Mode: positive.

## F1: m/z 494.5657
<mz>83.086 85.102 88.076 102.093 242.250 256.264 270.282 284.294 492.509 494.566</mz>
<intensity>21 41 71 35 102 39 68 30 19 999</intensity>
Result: Ion formula probably C34H72N+. This scan alone may not settle the call. RT = 428 s

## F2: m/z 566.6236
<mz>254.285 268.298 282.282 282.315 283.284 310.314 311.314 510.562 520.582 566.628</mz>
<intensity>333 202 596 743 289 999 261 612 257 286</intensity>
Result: Neutral losses: C2H6O to 520.582, C4H8 to 510.562. Ion formula probably C38H80NO+. RT = 433 s

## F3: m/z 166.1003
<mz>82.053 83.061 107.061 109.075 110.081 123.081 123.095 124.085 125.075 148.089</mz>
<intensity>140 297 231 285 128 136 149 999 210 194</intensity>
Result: Neutral losses: H2O to 148.089, HNCO to 123.095. No confident formula. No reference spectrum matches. RT = 436 s

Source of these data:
Source: Mus musculus
Instrument: maXis
Preparation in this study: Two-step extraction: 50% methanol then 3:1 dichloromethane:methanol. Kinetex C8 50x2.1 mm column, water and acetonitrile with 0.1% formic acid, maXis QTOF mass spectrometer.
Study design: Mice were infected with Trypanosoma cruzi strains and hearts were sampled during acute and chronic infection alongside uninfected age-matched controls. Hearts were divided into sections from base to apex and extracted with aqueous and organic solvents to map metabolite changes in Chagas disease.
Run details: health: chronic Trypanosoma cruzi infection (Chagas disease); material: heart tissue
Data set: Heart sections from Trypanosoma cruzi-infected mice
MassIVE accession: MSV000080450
